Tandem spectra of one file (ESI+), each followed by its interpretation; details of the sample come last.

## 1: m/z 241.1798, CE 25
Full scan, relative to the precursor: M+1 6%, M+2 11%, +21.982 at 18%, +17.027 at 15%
81.071, 439 C6H9+ loss of C8H16O3
141.067, 370
223.131, 410
223.170, 999 C14H23O2+ loss of H2O
Annotation: Tentative composition C14H25O3+. Retention 22.9 min.
Structure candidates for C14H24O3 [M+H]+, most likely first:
- 1-cyclohexyl-4-propan-2-yl-2,6,7-trioxabicyclo[2.2.2]octane, CC(C)C12COC(C3CCCCC3)(OC1)OC2, p=0.12
- 4,10-dimethyl-5,7,9-trioxadispiro[5.1.58.26]pentadecane, CC1CCCC2(CCC3(CCCC(C)O3)O2)O1, p=0.06
- C=CCC1(CC(C)=CCO)COC(C)(C)OC1, p=0.04
- other, p=0.78

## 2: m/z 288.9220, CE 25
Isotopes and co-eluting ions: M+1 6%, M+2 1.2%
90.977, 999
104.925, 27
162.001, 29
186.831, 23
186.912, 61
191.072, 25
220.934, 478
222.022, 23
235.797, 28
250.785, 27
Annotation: Likely inorganic or metal-containing ion. Retention 22.9 min.

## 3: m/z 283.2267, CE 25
89.060, 999
95.087, 360 C7H11+ loss of C10H20O3
99.921, 222
129.988, 224
133.086, 340
135.117, 302 C10H15+ loss of C7H16O3
242.914, 263
265.217, 521 C17H29O2+ loss of H2O
283.227, 396 C17H31O3+ (precursor)
Annotation: Likely formula C17H30O3 ([M+H]+, ion C17H31O3+). The spectrum may be mixed. Retention 22.9 min.

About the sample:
Mass spectrometer: Thermo Q Exactive Orbitrap
Method: positive ion mode
Run type: pooled QC
This injection: material: Renal cancer cells (RCC4); chromatography: Reversed phase; ACQUITY UPLC CSH C18 (150 x 2.1mm,1.7um); sample source: Renal cancer cells (RCC4) Factor Value[Ion
Dataset: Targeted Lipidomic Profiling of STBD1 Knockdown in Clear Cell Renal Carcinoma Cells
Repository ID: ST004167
